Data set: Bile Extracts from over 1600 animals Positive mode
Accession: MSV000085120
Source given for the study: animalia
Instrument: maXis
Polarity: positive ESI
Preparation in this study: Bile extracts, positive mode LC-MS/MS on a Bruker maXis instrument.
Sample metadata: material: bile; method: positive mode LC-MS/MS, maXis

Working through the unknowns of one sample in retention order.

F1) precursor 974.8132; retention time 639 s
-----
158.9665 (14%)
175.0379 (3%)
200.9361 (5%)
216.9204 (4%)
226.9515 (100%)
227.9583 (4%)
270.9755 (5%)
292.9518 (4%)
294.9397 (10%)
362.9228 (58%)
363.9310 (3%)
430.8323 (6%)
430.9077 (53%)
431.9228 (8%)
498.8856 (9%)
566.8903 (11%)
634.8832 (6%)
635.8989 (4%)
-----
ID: Tentative composition C63H108NO6+. This scan alone may not settle the call. Much of the strong signal is not assigned to this ion.

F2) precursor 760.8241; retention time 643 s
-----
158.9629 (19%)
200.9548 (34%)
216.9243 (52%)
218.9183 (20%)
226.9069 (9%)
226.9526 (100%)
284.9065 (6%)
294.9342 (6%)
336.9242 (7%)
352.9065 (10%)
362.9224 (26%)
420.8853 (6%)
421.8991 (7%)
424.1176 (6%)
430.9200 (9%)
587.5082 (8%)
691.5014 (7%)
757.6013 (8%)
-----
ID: Likely salt cluster ion: C10H10O20ClNa12+. (p = 0.61)

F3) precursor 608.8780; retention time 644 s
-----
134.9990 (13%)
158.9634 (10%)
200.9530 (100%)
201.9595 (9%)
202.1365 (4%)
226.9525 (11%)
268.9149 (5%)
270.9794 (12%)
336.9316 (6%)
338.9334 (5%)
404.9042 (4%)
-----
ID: Reads as inorganic or metal-containing ion. (p = 0.80)

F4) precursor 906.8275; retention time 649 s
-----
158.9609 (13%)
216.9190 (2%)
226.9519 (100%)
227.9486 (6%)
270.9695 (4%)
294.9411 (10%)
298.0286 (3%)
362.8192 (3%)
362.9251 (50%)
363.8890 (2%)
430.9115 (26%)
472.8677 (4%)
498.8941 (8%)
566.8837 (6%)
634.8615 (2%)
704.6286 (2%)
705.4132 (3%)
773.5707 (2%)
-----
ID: Likely salt cluster ion: C13H13O26Na14+. (p = 0.90)

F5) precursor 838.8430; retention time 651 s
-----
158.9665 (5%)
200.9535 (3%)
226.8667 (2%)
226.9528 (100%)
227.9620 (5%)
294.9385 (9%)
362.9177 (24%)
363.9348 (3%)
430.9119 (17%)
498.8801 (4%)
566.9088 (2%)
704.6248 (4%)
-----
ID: Likely salt cluster ion: C12H8O20F6Na11+. (p = 0.89)

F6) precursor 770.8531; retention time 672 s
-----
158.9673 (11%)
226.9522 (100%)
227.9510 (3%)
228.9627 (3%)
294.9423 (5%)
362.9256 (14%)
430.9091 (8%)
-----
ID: Likely salt cluster ion: C11H7O18F6Na10+. This scan alone may not settle the call. (p = 0.88)

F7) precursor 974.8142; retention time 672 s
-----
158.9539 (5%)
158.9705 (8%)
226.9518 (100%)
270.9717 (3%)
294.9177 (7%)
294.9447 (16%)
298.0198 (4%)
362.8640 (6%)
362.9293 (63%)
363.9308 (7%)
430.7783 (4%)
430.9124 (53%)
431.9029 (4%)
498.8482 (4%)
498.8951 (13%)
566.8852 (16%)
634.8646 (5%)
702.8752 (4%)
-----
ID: Tentative composition C63H108NO6+. This scan alone may not settle the call. Much of the strong signal is not assigned to this ion.

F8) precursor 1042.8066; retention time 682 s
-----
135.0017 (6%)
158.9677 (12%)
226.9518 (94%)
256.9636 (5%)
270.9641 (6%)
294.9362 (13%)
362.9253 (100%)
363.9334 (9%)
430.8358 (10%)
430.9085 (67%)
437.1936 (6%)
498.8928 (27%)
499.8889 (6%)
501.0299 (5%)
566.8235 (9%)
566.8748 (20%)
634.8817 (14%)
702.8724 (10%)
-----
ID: Likely salt cluster ion: C15H13O28F3Na15+. This scan alone may not settle the call. (p = 0.69)

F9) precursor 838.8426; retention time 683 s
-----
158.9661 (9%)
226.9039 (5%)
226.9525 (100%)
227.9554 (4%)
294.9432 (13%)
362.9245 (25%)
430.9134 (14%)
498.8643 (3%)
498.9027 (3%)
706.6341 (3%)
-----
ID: Likely salt cluster ion: C12H8O20F6Na11+. (p = 0.89)

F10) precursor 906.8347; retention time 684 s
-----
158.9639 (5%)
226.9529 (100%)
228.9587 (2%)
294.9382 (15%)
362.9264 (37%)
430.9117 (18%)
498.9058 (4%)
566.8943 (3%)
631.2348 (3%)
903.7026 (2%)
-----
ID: Likely salt cluster ion: C13H9O22F6Na12+. This scan alone may not settle the call. (p = 0.76)

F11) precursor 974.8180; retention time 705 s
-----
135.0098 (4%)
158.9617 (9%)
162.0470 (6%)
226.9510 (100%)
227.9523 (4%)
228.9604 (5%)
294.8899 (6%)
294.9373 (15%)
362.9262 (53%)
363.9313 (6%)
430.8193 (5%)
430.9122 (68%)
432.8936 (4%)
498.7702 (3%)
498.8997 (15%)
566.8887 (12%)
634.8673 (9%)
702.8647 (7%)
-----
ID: Likely salt cluster ion: C14H14O28Na15+. (p = 0.65)

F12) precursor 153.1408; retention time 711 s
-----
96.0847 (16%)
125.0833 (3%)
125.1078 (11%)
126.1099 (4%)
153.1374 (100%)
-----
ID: Ion formula C9H17N2+; adduct and structure open.

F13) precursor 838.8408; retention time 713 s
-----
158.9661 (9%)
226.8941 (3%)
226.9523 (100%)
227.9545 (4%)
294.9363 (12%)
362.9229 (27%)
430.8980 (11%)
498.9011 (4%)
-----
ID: Likely salt cluster ion: C12H8O20F6Na11+. (p = 0.89)

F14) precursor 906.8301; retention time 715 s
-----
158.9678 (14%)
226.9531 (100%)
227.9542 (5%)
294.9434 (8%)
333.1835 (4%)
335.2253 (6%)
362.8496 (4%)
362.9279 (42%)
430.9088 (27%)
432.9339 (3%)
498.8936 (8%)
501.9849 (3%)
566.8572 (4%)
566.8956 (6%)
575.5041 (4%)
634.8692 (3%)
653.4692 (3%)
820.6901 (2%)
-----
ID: Likely salt cluster ion: C13H13O26Na14+. (p = 0.90)

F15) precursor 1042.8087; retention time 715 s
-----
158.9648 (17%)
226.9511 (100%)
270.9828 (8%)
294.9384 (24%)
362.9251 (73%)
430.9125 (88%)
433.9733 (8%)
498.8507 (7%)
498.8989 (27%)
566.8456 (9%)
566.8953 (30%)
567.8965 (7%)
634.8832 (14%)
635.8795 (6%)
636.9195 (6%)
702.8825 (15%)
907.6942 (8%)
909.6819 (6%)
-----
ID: Likely salt cluster ion: C15H13O28F3Na15+. (p = 0.95)

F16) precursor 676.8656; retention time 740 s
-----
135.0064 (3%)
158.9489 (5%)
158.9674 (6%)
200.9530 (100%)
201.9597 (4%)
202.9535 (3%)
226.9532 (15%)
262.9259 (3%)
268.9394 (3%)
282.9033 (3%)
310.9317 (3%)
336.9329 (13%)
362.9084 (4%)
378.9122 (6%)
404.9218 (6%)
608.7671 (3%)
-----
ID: Reads as inorganic or metal-containing ion. (p = 0.80)
